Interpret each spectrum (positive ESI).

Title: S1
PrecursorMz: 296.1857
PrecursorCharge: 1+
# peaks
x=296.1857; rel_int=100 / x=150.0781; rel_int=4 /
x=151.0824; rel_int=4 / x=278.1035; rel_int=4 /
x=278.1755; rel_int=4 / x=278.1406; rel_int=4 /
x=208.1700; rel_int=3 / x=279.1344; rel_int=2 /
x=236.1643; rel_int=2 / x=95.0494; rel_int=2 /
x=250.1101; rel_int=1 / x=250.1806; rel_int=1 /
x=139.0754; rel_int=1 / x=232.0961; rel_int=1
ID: Ion formula probably C16H26NO4+. A better scan would help confirm this. RT 3.0 min.

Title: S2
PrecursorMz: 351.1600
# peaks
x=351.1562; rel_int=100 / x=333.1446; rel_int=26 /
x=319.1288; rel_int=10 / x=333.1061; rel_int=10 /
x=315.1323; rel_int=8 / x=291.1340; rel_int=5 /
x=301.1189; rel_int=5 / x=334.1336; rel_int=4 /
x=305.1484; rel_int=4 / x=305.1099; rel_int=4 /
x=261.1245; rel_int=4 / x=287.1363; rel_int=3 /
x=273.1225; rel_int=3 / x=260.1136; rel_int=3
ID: Likely calcium adduct ion: CaC16H27N2O4+. RT 3.2 min.

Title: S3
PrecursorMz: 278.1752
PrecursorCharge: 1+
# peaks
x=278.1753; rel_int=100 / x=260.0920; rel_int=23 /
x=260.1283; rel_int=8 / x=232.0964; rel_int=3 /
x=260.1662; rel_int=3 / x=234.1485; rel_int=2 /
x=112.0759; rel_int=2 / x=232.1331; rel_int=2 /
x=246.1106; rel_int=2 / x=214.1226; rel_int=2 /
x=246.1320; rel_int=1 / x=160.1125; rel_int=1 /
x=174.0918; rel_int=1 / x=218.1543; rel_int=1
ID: Ion formula probably C16H24NO3+. A better scan would help confirm this. RT 3.1 min.

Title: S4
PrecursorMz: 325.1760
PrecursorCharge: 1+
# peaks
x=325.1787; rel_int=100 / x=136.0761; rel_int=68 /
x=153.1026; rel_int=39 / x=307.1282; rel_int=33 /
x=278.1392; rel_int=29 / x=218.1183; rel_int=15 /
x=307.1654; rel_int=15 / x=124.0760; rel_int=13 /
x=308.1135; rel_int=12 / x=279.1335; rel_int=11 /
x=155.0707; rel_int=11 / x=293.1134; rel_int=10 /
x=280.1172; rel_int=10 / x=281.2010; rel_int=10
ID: Neutral losses: H2O to 307.1654, C2H7N to 280.1172, C2H6O to 279.1335. Small ions: 155.0707 C8H11O3+, 153.1026 C8H13N2O+, 136.0761 C8H10NO+, 124.0760 C7H10NO+. Commonly read as 136.0761 (tyrosine immonium), though other structures fit. RT 3.0 min.

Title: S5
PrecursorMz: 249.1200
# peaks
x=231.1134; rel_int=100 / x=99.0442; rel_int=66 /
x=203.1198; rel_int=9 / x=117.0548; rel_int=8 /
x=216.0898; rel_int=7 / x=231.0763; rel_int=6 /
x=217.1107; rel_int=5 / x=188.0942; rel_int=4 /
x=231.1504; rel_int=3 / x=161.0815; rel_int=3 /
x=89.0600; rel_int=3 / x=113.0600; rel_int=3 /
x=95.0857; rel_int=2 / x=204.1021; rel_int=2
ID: Small ions: 117.0548 C5H9O3+, 99.0442 C5H7O2+. RT 2.9 min.

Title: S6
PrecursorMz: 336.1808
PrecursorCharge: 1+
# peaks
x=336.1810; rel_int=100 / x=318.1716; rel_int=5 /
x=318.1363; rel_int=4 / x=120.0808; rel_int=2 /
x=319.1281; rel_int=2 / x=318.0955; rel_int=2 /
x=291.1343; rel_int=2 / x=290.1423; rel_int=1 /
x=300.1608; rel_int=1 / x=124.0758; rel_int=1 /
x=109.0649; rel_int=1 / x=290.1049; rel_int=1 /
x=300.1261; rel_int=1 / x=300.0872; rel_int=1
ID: Composition C18H26NO5+; not identified further. A better scan would help confirm this. RT 3.0 min.

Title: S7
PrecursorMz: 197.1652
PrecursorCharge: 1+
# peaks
x=197.1651; rel_int=100; label=precursor / x=115.0868; rel_int=17; label=C5H11N2O+ loss of C6H10 /
x=179.1057; rel_int=3 / x=137.0710; rel_int=3 /
x=137.0597; rel_int=3 / x=133.1013; rel_int=2; label=C10H13+ loss of CH8N2O /
x=151.0758; rel_int=2 / x=169.1337; rel_int=2; label=C9H17N2O+ loss of C2H4 /
x=88.0760; rel_int=2; label=C4H10NO+ loss of C7H11N / x=179.0835; rel_int=2 /
x=179.0336; rel_int=2 / x=109.0651; rel_int=2; label=C7H9O+ loss of C4H12N2 /
x=135.1169; rel_int=2; label=C10H15+ loss of CH6N2O / x=137.0960; rel_int=2; label=C9H13O+ loss of C2H8N2
ID: Ion formula probably C11H21N2O+. RT 3.0 min.

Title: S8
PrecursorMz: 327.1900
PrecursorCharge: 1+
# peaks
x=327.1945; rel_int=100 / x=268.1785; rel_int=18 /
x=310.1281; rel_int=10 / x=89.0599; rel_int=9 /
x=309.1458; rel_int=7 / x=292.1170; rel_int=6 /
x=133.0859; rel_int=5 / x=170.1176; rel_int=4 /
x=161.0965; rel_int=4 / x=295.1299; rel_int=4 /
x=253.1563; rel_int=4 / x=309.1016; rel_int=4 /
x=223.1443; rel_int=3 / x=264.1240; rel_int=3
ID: Small ions: 170.1176 C9H16NO2+, 133.0859 C6H13O3+, 89.0599 C4H9O2+. Commonly read as 133.0859 (polyethylene glycol unit), 89.0599 (polyethylene glycol unit), though other structures fit. RT 3.2 min.

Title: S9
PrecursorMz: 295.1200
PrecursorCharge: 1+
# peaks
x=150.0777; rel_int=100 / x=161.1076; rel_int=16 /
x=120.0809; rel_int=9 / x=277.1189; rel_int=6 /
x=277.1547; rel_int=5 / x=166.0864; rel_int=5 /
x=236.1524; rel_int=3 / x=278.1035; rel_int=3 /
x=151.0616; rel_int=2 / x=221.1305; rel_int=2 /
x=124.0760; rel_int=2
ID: Small ions: 161.1076 C10H13N2+, 150.0777 C6H8N5+, 120.0809 C8H10N+. RT 3.0 min.

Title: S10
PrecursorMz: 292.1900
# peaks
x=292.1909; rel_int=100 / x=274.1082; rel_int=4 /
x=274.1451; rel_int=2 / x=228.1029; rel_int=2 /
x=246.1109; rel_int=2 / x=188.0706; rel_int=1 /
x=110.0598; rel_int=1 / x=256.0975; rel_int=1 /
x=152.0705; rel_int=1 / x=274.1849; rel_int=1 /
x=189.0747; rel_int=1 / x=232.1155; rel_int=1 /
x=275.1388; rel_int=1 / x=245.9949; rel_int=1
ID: Ion formula probably C17H26NO3+. RT 3.1 min.

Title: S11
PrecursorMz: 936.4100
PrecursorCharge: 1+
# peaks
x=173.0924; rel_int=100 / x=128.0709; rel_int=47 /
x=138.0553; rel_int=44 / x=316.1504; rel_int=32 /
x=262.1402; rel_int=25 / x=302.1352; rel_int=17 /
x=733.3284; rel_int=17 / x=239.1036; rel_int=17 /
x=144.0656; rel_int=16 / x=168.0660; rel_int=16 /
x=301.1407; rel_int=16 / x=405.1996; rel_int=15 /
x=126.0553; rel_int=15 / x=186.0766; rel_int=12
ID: Neutral losses: C8H13NO5 to 733.3284. Small ions: 173.0924 C7H13N2O3+, 168.0660 C8H10NO3+, 144.0656 C6H10NO3+, 138.0553 C7H8NO2+, 128.0709 C6H10NO2+, 126.0553 C6H8NO2+. RT 3.0 min.

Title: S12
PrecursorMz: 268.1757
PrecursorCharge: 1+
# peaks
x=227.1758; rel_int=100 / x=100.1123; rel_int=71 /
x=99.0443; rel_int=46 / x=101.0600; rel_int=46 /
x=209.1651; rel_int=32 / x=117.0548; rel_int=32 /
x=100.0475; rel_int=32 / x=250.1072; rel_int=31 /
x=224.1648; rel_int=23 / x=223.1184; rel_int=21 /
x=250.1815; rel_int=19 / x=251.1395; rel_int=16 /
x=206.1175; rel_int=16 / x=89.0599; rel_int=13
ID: Ion formula probably C11H26NO6+. A better scan would help confirm this. RT 2.9 min.

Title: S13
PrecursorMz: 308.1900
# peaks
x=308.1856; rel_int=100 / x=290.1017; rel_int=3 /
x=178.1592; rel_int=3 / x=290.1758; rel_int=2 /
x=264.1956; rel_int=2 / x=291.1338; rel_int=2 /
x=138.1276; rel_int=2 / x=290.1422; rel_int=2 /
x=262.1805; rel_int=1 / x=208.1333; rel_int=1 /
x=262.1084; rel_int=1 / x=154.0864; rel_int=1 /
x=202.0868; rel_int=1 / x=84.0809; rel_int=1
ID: Small ions: 138.1276 C9H16N+, 84.0809 C5H10N+. Commonly read as 84.0809 (lysine or pipecolate immonium), though other structures fit. RT 3.1 min.

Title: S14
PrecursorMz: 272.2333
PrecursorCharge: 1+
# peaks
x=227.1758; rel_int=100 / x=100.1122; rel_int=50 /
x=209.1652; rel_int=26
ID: Neutral losses: C2H7N to 227.1758. Formula candidates: C14H30N3O2+ (score 0.85, explains 100%). If right, neutral C14H29N3O2, [M+H]+. If C14H30N3O2+: peaks explained: 227.1758 C12H23N2O2+, 209.1652 C12H21N2O+, 100.1122 C6H14N+. RT 2.9 min.

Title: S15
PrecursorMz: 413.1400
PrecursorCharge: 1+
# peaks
x=136.0620; rel_int=100; label=C5H6N5+ / x=162.0414; rel_int=86; label=C6H4N5O+ /
x=281.0994; rel_int=72; label=C10H13N6O4+ loss of C5H8O4 / x=120.0657; rel_int=15; label=C4H10NO3+ /
x=396.1307; rel_int=11 / x=413.1381; rel_int=10; label=precursor /
x=395.1440; rel_int=10 / x=378.1217; rel_int=10 /
x=144.0813; rel_int=8; label=C10H10N+ / x=359.1131; rel_int=7 /
x=331.1188; rel_int=7 / x=349.0903; rel_int=7; label=C13H13N6O6+ loss of C2H8O2 /
x=377.1268; rel_int=7 / x=243.1019; rel_int=6
ID: [M+H]+ of C15H20N6O8; probably N6-Threonylcarbamoyladenosine, CC(O)C(NC(=O)Nc1ncnc2c1ncn2C1OC(CO)C(O)C1O)C(=O)O or a near isomer. RT 3.0 min.
Chance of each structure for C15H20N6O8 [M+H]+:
  N6-Threonylcarbamoyladenosine, CC(O)C(NC(=O)Nc1ncnc2c1ncn2C1OC(CO)C(O)C1O)C(=O)O (47%)
  CC(O)C(NC(=O)Nc1ncnc2nc[nH]c12)C(=O)OC1OC(CO)C(O)C1O (3%)
  other (50%)

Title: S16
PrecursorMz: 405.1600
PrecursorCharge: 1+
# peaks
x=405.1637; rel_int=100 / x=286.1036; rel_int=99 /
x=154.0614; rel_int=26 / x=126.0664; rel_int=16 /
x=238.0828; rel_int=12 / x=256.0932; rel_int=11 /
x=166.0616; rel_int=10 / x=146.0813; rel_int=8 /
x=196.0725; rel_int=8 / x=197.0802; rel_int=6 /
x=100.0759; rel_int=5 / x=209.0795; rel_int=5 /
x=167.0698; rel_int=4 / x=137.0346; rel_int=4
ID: Small ions: 154.0614 C6H8N3O2+, 146.0813 C6H12NO3+, 126.0664 C5H8N3O+, 100.0759 C5H10NO+. RT 3.0 min.

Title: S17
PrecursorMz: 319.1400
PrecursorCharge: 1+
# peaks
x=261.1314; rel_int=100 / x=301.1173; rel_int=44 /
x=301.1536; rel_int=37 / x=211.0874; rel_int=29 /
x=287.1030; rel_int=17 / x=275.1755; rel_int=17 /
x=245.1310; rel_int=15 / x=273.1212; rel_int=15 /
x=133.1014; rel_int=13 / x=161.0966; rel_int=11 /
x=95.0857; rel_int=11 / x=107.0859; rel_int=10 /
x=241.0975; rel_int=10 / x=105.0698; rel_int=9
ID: Small ions: 133.1014 C10H13+, 107.0859 C8H11+, 105.0698 C8H9+, 95.0857 C7H11+. RT 3.0 min.

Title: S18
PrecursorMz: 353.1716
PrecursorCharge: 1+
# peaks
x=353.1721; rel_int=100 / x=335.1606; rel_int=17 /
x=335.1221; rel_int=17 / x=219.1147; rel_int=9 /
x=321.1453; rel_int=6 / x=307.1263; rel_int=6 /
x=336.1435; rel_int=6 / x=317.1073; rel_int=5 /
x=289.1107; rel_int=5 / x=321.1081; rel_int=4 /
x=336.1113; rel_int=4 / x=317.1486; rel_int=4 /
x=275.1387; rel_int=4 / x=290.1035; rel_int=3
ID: Neutral losses: H2O to 335.1606, CH4O to 321.1453. RT 3.1 min.

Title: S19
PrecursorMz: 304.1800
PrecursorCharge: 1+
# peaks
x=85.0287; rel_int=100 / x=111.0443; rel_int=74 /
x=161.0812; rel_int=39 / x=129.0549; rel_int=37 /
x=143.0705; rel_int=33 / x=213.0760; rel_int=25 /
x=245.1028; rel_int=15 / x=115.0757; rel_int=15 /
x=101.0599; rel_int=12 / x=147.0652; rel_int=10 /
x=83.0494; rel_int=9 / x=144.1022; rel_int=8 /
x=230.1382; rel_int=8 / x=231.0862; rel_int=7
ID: Small ions: 144.1022 C7H14NO2+, 115.0757 C6H11O2+, 111.0443 C6H7O2+, 101.0599 C5H9O2+, 85.0287 C4H5O2+, 83.0494 C5H7O+. RT 3.1 min.

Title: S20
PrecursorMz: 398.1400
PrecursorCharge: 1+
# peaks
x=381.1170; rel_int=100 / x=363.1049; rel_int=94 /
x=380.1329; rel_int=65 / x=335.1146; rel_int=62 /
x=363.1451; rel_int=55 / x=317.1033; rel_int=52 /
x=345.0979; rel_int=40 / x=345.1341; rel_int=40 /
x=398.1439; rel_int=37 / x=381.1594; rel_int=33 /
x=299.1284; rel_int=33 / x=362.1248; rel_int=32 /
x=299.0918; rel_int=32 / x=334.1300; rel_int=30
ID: No confident match or formula. RT 3.1 min.

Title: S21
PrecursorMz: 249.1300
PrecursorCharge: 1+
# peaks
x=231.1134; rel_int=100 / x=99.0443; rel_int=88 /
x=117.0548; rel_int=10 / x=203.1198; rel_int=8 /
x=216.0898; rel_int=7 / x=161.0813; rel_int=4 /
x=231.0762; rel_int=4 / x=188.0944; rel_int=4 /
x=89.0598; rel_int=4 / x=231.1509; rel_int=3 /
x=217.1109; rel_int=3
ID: Unknown. RT 2.9 min.

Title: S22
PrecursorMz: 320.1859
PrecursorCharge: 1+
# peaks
x=320.1862; rel_int=100; label=precursor / x=178.0862; rel_int=4; label=C10H12NO2+ loss of C8H14O2 /
x=302.1428; rel_int=2 / x=302.1748; rel_int=2; label=C18H24NO3+ loss of H2O /
x=303.1348; rel_int=2 / x=285.0965; rel_int=1 /
x=239.0917; rel_int=1 / x=302.1044; rel_int=1 /
x=274.1470; rel_int=1 / x=124.0758; rel_int=1; label=C7H10NO+ loss of C11H16O3 /
x=148.1122; rel_int=1; label=C10H14N+ loss of C8H12O4 / x=303.1012; rel_int=1 /
x=267.0871; rel_int=1 / x=84.0809; rel_int=1; label=C5H10N+
ID: C18H26NO4+; most likely C18H25NO4 as [M+H]+. No structure assigned. A better scan would help confirm this. RT 3.1 min.

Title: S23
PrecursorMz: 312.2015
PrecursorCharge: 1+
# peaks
x=99.0442; rel_int=100; label=C5H7O2+ / x=249.1335; rel_int=28; label=C11H21O6+ loss of C2H9NO /
x=267.1442; rel_int=20; label=C11H23O7+ loss of C2H7N / x=161.0812; rel_int=19; label=C7H13O4+ loss of C6H17NO3 /
x=117.0548; rel_int=16; label=C5H9O3+ loss of C8H21NO4 / x=294.1347; rel_int=7 /
x=89.0598; rel_int=6; label=C4H9O2+ / x=294.0984; rel_int=4 /
x=295.1277; rel_int=4 / x=133.0863; rel_int=3 /
x=248.0912; rel_int=3 / x=276.1234; rel_int=3 /
x=252.1237; rel_int=3 / x=234.1131; rel_int=2
ID: C13H30NO7+; most likely C13H26O7 as [M+NH4]+. No structure assigned. A better scan would help confirm this. RT 2.9 min.
Chance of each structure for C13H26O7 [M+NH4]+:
  CCOC(=O)CCOCCOCCOCCOCCO (28%)
  CCOCCOCCOCCOCCOCCC(=O)O (20%)
  other (52%)

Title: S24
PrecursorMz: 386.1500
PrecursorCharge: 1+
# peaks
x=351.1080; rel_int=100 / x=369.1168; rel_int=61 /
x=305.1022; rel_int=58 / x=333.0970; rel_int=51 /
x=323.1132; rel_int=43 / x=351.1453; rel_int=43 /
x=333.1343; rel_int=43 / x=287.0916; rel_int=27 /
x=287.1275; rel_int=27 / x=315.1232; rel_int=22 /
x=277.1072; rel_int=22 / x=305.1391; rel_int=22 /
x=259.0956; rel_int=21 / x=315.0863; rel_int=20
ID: Likely calcium adduct ion: CaC16H28NO7+. RT 3.2 min.

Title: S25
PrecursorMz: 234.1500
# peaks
x=104.0707; rel_int=100; label=C4H10NO2+ loss of C10H10 / x=234.1499; rel_int=88; label=precursor /
x=216.1227; rel_int=13 / x=202.1075; rel_int=11 /
x=184.0971; rel_int=9 / x=88.0395; rel_int=7; label=C3H6NO2+ loss of C11H14 /
x=130.0500; rel_int=6 / x=124.0758; rel_int=6; label=C7H10NO+ loss of C7H10O /
x=198.1126; rel_int=5 / x=103.0755; rel_int=4; label=C5H11O2+ loss of C9H9N /
x=85.0651; rel_int=4; label=C5H9O+ loss of C9H11NO / x=116.0343; rel_int=4 /
x=87.0443; rel_int=3 / x=142.0865; rel_int=3
ID: Ion formula probably C14H20NO2+. RT 3.0 min.

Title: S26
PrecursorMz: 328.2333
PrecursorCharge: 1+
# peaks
x=283.1753; rel_int=100; label=C12H27O7+ loss of C2H7N / x=89.0599; rel_int=89; label=C4H9O2+ /
x=133.0862; rel_int=71; label=C6H13O3+ loss of C8H21NO4 / x=177.1125; rel_int=25; label=C8H17O4+ loss of C6H17NO3 /
x=195.1233; rel_int=6; label=C8H19O5+ loss of C6H15NO2 / x=239.1494; rel_int=5; label=C10H23O6+ loss of C4H11NO /
x=227.1759; rel_int=5 / x=310.1334; rel_int=3 /
x=311.1189; rel_int=3 / x=293.1010; rel_int=2 /
x=87.0441; rel_int=2 / x=100.1121; rel_int=2
ID: [M+NH4]+ of C14H30O7; best candidate, uncertain: CCOCCOCCOCCOCCOCCOCCO. RT 2.8 min.
Chance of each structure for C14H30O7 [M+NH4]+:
  CCOCCOCCOCCOCCOCCOCCO (63%)
  other (37%)

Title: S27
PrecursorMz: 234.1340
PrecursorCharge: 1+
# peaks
x=104.0708; rel_int=100; label=C4H10NO2+ loss of C6H10O3 / x=216.1227; rel_int=14; label=C10H18NO4+ loss of H2O /
x=202.1076; rel_int=11; label=C9H16NO4+ loss of CH4O / x=184.0972; rel_int=9; label=C9H14NO3+ loss of CH6O2 /
x=88.0395; rel_int=8; label=C3H6NO2+ loss of C7H14O3 / x=124.0760; rel_int=6; label=C7H10NO+ loss of C3H10O4 /
x=130.0501; rel_int=6; label=C5H8NO3+ loss of C5H12O2 / x=198.1126; rel_int=4; label=C10H16NO3+ loss of 2 H2O /
x=142.0866; rel_int=4; label=C7H12NO2+ loss of C3H8O3 / x=87.0444; rel_int=4; label=C4H7O2+ loss of C6H13NO3 /
x=85.0651; rel_int=4 / x=103.0755; rel_int=4 /
x=116.0344; rel_int=4 / x=216.1027; rel_int=2
ID: [M+H]+ of C10H19NO5; best candidate, uncertain: Methyl pantothenate, COC(=O)CCNC(=O)C(O)C(C)(C)CO. RT 3.0 min.
Chance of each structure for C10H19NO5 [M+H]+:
  Methyl pantothenate, COC(=O)CCNC(=O)C(O)C(C)(C)CO (64%)
  other (36%)

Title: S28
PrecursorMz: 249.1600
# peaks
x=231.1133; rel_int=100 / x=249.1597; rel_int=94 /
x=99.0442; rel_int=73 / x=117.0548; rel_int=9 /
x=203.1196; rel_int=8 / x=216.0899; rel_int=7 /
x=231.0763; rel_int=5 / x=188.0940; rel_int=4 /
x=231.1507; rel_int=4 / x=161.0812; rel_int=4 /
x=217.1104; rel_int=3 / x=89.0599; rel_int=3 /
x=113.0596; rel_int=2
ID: Ion formula probably C14H21N2O2+. Another ion of the same compound would help confirm this. RT 2.9 min.

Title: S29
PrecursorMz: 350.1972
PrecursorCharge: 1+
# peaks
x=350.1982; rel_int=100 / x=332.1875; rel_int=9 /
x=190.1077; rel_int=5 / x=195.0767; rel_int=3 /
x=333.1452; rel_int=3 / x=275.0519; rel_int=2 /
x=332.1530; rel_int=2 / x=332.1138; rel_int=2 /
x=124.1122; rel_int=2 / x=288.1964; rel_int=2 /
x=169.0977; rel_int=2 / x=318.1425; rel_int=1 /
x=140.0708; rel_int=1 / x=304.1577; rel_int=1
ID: Ion formula probably C19H28NO5+. A better scan would help confirm this. RT 3.0 min.

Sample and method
Source given for the study: environmental samples
Instrument: Q Exactive
Setting: coral reef, Moorea
Material: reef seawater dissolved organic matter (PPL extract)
Extract: solid-phase extraction (PPL)
Project: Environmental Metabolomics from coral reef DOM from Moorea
